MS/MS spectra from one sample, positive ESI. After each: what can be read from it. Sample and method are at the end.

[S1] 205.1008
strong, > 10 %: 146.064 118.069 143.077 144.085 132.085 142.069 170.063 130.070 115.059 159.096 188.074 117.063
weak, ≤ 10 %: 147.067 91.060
Ion C11H13N2O2+, likely [M+H]+ of C11H12N2O2; structure open. Much of the strong signal is not assigned to this ion. RT 1.6 min.

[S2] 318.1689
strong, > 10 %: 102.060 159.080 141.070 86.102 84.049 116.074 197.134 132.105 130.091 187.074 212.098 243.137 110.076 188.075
Tentative composition C13H24N3O6+. A better scan would help confirm this. Much of the strong signal is not assigned to this ion. RT 1.7 min.

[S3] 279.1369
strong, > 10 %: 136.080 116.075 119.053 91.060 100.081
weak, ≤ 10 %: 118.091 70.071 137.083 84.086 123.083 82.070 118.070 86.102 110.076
Tentative composition C14H19N2O4+. A better scan would help confirm this. Much of the strong signal is not assigned to this ion. RT 1.7 min.

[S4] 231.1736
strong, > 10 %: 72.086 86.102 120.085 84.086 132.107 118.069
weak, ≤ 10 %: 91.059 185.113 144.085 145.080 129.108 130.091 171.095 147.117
Tentative composition C11H23N2O3+. A better scan would help confirm this. Much of the strong signal is not assigned to this ion. RT 1.8 min.

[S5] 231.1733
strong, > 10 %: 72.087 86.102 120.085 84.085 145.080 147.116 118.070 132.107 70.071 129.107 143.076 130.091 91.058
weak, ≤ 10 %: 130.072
Tentative composition C11H23N2O3+. A better scan would help confirm this. Much of the strong signal is not assigned to this ion. RT 1.8 min.

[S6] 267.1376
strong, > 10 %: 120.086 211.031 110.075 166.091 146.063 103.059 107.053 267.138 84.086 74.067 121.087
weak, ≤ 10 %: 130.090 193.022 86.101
Tentative composition C13H19N2O4+. A better scan would help confirm this. Much of the strong signal is not assigned to this ion. RT 1.8 min.

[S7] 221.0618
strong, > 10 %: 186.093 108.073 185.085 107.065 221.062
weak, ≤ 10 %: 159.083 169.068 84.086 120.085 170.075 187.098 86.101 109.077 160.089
Tentative composition C9H15Cl2N2+. A better scan would help confirm this. Estimated probability 0.67. RT 1.9 min.
Annotated peaks: 185.085 = C9H14ClN2+ (loss of HCl) | 221.062 = C9H15Cl2N2+ precursor

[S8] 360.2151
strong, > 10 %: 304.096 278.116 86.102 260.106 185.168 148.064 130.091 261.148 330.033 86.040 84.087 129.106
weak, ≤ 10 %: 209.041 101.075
Composition C16H30N3O6+; not identified further. A better scan would help confirm this. Much of the strong signal is not assigned to this ion. RT 2.1 min.

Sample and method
Organism: Mus musculus
Instrument: impact
Study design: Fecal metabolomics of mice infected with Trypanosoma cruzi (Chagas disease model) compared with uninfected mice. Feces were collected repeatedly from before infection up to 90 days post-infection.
Time: day 90 post-infection
Method: LC-MS C18 positive ESI, maXis Impact
Latitude and longitude as deposited: 32.84 N, 117.26 W
Extract: 50% methanol
Infection phase: post
Material: feces
Health: healthy
Treatment: uninfected control
MassIVE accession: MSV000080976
